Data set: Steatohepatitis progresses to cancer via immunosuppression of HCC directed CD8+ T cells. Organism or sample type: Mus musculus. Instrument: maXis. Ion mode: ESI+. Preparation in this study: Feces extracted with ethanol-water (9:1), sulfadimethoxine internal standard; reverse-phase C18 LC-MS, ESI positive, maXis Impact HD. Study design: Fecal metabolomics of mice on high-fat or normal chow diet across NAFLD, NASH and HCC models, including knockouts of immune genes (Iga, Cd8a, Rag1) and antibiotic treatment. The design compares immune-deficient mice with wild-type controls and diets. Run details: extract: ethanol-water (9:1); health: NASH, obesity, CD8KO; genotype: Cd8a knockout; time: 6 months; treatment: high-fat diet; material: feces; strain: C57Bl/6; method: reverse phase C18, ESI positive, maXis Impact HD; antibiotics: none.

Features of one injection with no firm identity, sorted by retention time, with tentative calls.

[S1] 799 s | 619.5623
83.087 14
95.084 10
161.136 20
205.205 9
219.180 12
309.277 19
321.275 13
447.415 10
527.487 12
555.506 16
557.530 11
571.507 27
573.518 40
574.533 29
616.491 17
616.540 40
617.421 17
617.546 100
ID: Losses from the precursor: C2H6O to 573.518.

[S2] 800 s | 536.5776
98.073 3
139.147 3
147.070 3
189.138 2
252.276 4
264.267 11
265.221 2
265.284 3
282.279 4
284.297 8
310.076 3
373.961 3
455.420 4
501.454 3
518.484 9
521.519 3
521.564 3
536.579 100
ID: Tentative composition C36H74NO+.

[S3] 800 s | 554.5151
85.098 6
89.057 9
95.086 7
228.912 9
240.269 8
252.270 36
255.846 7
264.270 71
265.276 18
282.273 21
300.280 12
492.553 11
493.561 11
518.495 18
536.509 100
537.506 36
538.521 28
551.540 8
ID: Probably Cer 34:1;O3, C34H67NO4, as [M+H]+. (p = 0.75).
Peak formulas, by exact mass: 95.086: C7H11+; 240.269: C16H34N+; 252.270: C17H34N+; 264.270: C18H34N+; 518.495: C34H64NO2+ loss of 2 H2O; 536.509: C34H66NO3+ loss of H2O

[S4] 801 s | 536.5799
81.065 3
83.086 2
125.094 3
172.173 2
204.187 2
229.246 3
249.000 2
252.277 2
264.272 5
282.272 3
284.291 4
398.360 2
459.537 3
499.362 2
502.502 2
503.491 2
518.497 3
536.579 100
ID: Tentative composition C36H74NO+. This scan alone may not settle the call.

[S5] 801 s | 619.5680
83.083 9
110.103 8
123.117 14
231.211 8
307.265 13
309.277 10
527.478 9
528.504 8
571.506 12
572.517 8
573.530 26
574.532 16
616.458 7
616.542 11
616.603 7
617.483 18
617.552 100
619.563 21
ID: Losses from the precursor: C2H6O to 573.530. Tentative formulas, best first: C40H75O4+ 0.65. If right, neutral C40H74O4, [M+H]+. Assuming C40H75O4+: main product ions: 573.530 C38H69O3+, 571.506 C38H67O3+, 309.277 C20H37O2+, 307.265 C20H35O2+, 231.211 C17H27+, 123.117 C9H15+.

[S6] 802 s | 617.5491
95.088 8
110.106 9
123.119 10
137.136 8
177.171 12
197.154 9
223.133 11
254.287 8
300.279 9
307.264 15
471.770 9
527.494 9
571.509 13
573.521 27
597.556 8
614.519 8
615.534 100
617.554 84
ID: Losses from the precursor: C2H6O to 571.509.

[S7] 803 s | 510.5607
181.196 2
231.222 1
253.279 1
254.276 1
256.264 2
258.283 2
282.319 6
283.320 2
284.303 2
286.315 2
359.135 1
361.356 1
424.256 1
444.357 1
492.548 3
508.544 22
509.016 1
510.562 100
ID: Tentative composition C34H72NO+.

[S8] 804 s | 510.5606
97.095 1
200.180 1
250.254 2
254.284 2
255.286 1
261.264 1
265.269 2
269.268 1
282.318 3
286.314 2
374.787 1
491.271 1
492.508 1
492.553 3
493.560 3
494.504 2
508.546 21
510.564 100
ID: Tentative composition C34H72NO+.

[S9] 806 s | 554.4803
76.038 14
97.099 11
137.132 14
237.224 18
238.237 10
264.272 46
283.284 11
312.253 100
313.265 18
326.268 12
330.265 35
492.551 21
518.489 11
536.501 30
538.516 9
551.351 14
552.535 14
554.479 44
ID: Tentative composition C33H64NO5+. (p = 0.61).
Peak formulas, by exact mass: 76.038: C2H6NO2+; 137.132: C10H17+; 237.224: C16H29O+; 312.253: C18H34NO3+; 326.268: C19H36NO3+; 330.265: C18H36NO4+; 554.479: C33H64NO5+ precursor
Chance of each structure for C33H63NO5 [M+H]+: Topostin B-553, CCCCCCCCCCCCCC(CC(=O)NCC(=O)O)OC(=O)CCCCCCCCCCCC(C)C 0.20; 2-(9-tetradecanoyloxyheptadecanoylamino)acetic acid, CCCCCCCCCCCCCC(=O)OC(CCCCCCCC)CCCCCCCC(=O)NCC(=O)O 0.03; CC(C)CCCCCCCCCCCC(=O)OC(CCCCCCCCCCC(C)C)CC(=O)NCC(=O)O 0.03; not listed 0.74

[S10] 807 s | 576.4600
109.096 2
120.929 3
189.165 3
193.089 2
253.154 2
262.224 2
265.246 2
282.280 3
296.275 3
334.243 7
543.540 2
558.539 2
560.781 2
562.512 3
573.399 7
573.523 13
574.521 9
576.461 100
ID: Tentative composition C33H63NNaO5+. This ion alone may not settle the call.

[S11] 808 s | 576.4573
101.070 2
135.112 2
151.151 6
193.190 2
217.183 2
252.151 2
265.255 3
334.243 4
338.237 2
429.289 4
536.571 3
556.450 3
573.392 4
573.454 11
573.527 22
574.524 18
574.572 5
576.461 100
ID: Tentative composition C33H63NNaO5+. This ion alone may not settle the call.

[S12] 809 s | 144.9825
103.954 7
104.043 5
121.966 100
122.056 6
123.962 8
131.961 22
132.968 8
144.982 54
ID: Likely inorganic or metal-containing ion. (p = 0.80)

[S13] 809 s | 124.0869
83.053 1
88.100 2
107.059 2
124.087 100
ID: Ion C6H10N3+, likely [M+H]+ of C6H9N3; structure open.

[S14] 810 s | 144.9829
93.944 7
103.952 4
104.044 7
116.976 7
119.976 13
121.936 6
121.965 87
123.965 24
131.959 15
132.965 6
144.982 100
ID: Likely inorganic or metal-containing ion. (p = 0.80)

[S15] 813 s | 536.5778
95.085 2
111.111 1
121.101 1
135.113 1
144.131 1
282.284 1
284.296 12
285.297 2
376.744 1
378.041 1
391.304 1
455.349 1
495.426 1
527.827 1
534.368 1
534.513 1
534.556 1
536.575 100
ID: Ion C36H74NO+, likely [M+H]+ of C36H73NO; structure open. (p = 0.75).
Peak formulas, by exact mass: 95.085: C7H11+; 121.101: C9H13+; 284.296: C18H38NO+; 536.575: C36H74NO+ precursor
Chance of each structure for C36H73NO [M+H]+: N-octadecyloctadecanamide, CCCCCCCCCCCCCCCCCCNC(=O)CCCCCCCCCCCCCCCCC 0.43; N-octadecan-3-yloctadecanamide, CCCCCCCCCCCCCCCCCC(=O)NC(CC)CCCCCCCCCCCCCCC 0.05; 16-methyl-N-(16-methylheptadecyl)heptadecanamide, CC(C)CCCCCCCCCCCCCCCNC(=O)CCCCCCCCCCCCCCC(C)C 0.04; not listed 0.48
